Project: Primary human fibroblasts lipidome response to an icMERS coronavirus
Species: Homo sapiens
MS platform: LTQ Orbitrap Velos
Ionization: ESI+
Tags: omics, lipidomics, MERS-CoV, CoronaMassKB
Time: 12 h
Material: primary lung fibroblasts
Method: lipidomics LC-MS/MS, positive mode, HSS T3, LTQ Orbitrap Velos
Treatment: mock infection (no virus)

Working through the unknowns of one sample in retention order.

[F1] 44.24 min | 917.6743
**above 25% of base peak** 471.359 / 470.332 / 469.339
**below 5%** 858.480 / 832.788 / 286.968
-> Best ion formula, uncertain: C56H92NaO8+. The selected precursor is its M+2 isotope peak.

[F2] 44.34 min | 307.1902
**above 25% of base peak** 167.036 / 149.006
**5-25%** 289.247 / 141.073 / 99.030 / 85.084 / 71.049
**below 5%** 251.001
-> The ion is C18H27O4+. A better scan would help confirm this. Some main peaks are unassigned, so the spectrum may be mixed.

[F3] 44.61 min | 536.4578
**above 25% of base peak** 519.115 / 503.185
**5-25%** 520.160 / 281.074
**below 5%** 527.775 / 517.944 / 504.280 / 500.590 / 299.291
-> Likely siloxane background ion. A better scan would help confirm this. Confidence 0.93.

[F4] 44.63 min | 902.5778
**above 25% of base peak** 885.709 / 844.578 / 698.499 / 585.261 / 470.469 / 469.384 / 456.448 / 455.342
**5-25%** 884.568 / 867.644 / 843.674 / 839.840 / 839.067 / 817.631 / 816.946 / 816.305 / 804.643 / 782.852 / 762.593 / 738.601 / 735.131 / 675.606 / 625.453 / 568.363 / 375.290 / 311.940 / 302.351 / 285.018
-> Best ion formula, uncertain: C47H85NO13P+. This ion alone may not settle the call.

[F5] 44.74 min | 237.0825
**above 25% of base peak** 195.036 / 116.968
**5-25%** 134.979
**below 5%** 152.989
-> Probably not a sample metabolite as such: calcium adduct ion, CaC8H21O3S+. Confidence 0.93.

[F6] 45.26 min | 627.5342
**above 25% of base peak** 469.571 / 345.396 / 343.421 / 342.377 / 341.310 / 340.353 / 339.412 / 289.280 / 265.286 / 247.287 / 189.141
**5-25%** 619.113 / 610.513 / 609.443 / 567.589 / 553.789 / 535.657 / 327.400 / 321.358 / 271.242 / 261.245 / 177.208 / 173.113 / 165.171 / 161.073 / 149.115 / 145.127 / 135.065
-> Best ion formula, uncertain: C41H71O4+. A better scan would help confirm this. Some main peaks are unassigned, so the spectrum may be mixed.

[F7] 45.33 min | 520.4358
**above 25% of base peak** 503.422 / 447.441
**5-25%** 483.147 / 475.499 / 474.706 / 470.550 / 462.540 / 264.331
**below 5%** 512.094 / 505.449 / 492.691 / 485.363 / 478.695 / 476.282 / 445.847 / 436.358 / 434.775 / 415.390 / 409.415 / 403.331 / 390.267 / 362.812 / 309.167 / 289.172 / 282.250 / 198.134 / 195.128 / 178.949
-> Best ion formula, uncertain: C32H58NO4+.

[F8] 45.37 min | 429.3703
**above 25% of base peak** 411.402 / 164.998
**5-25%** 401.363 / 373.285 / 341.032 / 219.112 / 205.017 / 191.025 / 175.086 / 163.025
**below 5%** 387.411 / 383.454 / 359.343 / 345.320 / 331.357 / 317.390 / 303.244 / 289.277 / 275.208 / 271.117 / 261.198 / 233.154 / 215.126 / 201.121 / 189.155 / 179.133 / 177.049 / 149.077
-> The ion is C29H49O2+. A better scan would help confirm this. Some main peaks are unassigned, so the spectrum may be mixed.

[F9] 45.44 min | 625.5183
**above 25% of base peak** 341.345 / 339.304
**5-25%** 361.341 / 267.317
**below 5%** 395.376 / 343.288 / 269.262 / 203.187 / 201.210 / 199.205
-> The ion is C41H69O4+. A better scan would help confirm this. Some main peaks are unassigned, so the spectrum may be mixed.

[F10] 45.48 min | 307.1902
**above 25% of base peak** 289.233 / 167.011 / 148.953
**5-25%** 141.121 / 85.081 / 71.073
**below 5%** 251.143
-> The ion is C18H27O4+. A better scan would help confirm this. Some main peaks are unassigned, so the spectrum may be mixed.

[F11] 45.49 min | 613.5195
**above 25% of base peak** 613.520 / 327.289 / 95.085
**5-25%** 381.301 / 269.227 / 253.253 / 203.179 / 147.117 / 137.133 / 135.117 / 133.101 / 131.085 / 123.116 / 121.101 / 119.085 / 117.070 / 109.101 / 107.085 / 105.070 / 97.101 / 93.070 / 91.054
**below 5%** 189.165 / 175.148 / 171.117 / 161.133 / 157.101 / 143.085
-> Best ion formula, uncertain: C40H69O4+.
Fragment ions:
91.054 = C7H7+
93.070 = C7H9+
95.085 = C7H11+
97.101 = C7H13+
105.070 = C8H9+
107.085 = C8H11+
109.101 = C8H13+
117.070 = C9H9+
119.085 = C9H11+
121.101 = C9H13+
123.116 = C9H15+
131.085 = C10H11+
133.101 = C10H13+
135.117 = C10H15+
137.133 = C10H17+
143.085 = C11H11+
147.117 = C11H15+
157.101 = C12H13+
161.133 = C12H17+
171.117 = C13H15+
175.148 = C13H19+
203.179 = C15H23+
253.253 = C17H33O+
269.227 = C20H29+
327.289 = C20H39O3+
613.520 = C40H69O4+ precursor

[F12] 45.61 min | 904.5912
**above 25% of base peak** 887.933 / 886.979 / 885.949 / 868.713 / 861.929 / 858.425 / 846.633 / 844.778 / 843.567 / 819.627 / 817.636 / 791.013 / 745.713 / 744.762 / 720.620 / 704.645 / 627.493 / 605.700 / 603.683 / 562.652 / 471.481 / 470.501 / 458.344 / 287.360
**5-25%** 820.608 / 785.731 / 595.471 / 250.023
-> Best ion formula, uncertain: C47H87NO13P+. This ion alone may not settle the call.

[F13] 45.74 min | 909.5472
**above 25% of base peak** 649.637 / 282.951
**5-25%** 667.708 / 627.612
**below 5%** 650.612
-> Best ion formula, uncertain: C47H83NaO13P+. A better scan would help confirm this. Some main peaks are unassigned, so the spectrum may be mixed.

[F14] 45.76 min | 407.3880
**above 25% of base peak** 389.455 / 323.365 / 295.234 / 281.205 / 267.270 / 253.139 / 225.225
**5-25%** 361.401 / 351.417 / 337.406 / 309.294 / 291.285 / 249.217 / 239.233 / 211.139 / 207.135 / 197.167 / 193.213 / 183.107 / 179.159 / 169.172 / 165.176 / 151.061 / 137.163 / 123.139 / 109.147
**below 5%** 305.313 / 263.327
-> The ion is C27H51O2+. A better scan would help confirm this. Some main peaks are unassigned, so the spectrum may be mixed.

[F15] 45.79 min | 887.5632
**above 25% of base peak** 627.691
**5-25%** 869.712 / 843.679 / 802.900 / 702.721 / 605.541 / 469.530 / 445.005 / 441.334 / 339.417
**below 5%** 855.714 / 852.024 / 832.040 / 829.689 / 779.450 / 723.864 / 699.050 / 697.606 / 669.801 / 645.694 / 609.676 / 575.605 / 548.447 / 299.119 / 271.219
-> Best ion formula, uncertain: C47H84O13P+. This ion alone may not settle the call. Some main peaks are unassigned, so the spectrum may be mixed.

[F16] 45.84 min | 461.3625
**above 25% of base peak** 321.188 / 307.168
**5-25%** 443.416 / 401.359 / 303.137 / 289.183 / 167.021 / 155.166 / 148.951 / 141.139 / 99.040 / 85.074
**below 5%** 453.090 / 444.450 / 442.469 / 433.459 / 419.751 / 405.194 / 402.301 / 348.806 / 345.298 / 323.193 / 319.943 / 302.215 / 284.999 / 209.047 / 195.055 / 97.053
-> Best ion formula, uncertain: C29H49O4+. A better scan would help confirm this. Some main peaks are unassigned, so the spectrum may be mixed.

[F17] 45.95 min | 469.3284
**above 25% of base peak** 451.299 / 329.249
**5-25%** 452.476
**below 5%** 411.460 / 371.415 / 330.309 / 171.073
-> Best ion formula, uncertain: C28H46NaO4+. A better scan would help confirm this.

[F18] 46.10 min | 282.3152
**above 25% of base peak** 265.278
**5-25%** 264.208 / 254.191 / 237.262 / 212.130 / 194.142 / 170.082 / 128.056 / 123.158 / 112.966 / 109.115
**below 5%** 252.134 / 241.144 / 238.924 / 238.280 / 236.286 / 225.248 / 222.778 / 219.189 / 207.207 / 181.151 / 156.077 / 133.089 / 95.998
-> Best ion formula, uncertain: C19H40N+. A better scan would help confirm this.

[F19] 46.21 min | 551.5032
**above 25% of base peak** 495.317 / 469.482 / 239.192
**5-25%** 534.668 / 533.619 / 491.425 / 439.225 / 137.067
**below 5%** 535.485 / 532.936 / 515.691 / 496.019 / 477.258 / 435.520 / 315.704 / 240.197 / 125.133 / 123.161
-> The ion is C35H67O4+. A better scan would help confirm this. Some main peaks are unassigned, so the spectrum may be mixed.
